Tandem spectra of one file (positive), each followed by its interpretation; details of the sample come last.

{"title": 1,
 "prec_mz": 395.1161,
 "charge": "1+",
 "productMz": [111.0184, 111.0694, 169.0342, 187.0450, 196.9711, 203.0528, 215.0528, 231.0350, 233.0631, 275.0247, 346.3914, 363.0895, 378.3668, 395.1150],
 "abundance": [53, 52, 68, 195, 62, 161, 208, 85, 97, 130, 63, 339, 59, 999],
 "ann": ["", "", "C4H9O7+", "C4H11O8+", "", "C6H12NaO6+", "C7H12NaO6+", "C5H11O10+", "C7H14NaO7+", "C6H11O12+", "", "C12H20NaO11+", "", "C13H24NaO12+ (precursor)"]}
Result: Best ion formula, uncertain: C13H24NaO12+. Elutes at 19 s.

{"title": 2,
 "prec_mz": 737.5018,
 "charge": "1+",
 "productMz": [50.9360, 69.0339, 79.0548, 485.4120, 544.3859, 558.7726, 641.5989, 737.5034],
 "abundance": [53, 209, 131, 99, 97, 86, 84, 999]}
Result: Composition C36H74NaO13+; not identified further. This ion alone may not settle the call. Elutes at 297 s.

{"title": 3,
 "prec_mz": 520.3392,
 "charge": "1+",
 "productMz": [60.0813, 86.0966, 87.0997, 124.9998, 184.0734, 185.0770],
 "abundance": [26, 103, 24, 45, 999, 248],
 "ann": ["", "C5H12N+", "", "C2H6O4P+", "C5H15NO4P+", ""]}
Result: Likely the lipid LPC 18:2 (C26H50NO7P, [M+H]+). Elutes at 306 s.

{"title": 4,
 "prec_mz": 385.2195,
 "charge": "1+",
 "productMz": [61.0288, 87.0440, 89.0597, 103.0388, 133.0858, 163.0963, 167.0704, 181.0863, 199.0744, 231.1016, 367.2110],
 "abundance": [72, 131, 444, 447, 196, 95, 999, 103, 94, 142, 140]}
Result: Candidate ion formulas, none certain: C18H34NaO7+, score 0.67. Top candidate: [M+Na]+ of C18H34O7. Under C18H34NaO7+: assigned ions: 181.0863 C10H13O3+, 167.0704 C9H11O3+, 163.0963 C7H15O4+, 133.0858 C6H13O3+, 103.0388 C4H7O3+, 89.0597 C4H9O2+, 87.0440 C4H7O2+, 61.0288 C2H5O2+. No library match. Elutes at 136 s.

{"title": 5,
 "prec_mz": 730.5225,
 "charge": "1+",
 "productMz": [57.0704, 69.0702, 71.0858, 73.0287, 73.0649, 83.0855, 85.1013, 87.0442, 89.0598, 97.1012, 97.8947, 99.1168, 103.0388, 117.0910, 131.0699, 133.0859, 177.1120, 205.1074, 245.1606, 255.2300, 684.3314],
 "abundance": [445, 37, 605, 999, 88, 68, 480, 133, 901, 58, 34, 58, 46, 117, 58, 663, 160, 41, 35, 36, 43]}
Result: Small ions: 133.0859 C6H13O3+, 131.0699 C6H11O3+, 117.0910 C6H13O2+, 99.1168 C7H15+, 97.1012 C7H13+, 89.0598 C4H9O2+, 87.0442 C4H7O2+, 85.1013 C6H13+, 83.0855 C6H11+, 73.0649 C4H9O+, 73.0287 C3H5O2+, 71.0858 C5H11+, 57.0704 C4H9+. Candidate ion formulas, none certain: C36H77NO11P+, score 0.25. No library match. Elutes at 366 s.

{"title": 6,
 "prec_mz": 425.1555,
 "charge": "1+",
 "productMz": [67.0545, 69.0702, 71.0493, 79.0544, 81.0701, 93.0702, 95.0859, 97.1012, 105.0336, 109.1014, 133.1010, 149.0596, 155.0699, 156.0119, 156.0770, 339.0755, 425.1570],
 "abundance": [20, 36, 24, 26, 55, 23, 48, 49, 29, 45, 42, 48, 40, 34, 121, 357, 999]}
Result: Best ion formula, uncertain: C22H26NaO7+. A better scan would help confirm this. Elutes at 273 s.

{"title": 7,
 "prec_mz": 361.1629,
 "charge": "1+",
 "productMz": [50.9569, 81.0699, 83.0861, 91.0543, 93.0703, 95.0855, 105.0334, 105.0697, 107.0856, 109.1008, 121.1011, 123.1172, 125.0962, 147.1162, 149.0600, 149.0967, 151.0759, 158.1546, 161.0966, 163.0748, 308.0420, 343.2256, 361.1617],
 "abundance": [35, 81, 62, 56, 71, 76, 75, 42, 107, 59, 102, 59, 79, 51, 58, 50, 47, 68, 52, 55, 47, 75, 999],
 "ann": ["", "C6H9+", "C6H11+", "C7H7+", "C7H9+", "C7H11+", "C7H5O+", "C8H9+", "C8H11+", "C8H13+", "C9H13+", "C9H15+", "C8H13O+", "C11H15+", "C9H9O2+", "C10H13O+", "C9H11O2+", "", "C11H13O+", "C10H11O2+", "", "", "C18H26NaO6+ (precursor)"]}
Result: Best ion formula, uncertain: C18H26NaO6+. A better scan would help confirm this. Elutes at 239 s.

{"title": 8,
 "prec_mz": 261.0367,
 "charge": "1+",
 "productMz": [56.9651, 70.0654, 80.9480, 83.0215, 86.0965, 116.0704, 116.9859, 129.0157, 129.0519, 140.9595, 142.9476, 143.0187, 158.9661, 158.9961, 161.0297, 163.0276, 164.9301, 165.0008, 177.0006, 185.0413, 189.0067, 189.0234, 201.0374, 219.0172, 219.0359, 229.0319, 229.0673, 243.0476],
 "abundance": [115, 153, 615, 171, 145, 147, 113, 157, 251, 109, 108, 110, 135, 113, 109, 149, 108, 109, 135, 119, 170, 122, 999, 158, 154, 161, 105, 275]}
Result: Small ions: 116.0704 C5H10NO2+, 70.0654 C4H8N+. No formula scored well. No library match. Elutes at 19 s.

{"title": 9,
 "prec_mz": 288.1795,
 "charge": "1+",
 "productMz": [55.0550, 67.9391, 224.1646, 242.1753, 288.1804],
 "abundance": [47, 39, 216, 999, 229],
 "ann": ["C4H7+", "", "C13H22NO2+", "C13H24NO3+", "C14H26NO5+ (precursor)"]}
Result: Best ion formula, uncertain: C14H26NO5+. A better scan would help confirm this. Elutes at 125 s.

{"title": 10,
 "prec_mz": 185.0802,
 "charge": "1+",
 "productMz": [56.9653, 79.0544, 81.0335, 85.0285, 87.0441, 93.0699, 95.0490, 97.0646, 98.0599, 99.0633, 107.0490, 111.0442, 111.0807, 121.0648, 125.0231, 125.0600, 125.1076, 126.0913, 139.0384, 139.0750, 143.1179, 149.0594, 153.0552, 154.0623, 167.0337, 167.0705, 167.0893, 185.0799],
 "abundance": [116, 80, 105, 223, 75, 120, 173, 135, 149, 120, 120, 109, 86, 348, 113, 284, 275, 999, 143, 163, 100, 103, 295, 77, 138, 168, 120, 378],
 "ann": ["", "C6H7+", "C5H5O+", "C4H5O2+", "C4H7O2+", "C7H9+", "C6H7O+", "C6H9O+", "", "", "C7H7O+", "C6H7O2+", "C7H11O+", "C8H9O+", "C6H5O3+", "C7H9O2+", "", "", "C7H7O3+", "C8H11O2+", "", "C9H9O2+", "C8H9O3+", "", "", "C9H11O3+", "", "C9H13O4+ (precursor)"]}
Result: Composition C9H13O4+; not identified further. Elutes at 33 s.

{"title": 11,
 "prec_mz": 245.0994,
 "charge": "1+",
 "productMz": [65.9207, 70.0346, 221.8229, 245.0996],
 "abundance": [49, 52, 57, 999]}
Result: Best ion formula, uncertain: C9H18NaO6+. This ion alone may not settle the call. Elutes at 613 s.

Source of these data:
Source: Homo sapiens
MS platform: Q Exactive
Study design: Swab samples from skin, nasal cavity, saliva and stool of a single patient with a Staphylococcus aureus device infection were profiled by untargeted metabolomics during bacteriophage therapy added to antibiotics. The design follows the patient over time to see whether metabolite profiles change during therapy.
Material: skin swab
Method: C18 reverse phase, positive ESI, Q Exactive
Extract: ethanol-water (1:1)
Time: day 8
Clinical group: Staphylococcus aureus device infection
Treatment: bacteriophage therapy with antibiotics
Study: Bacteriophage
Accession: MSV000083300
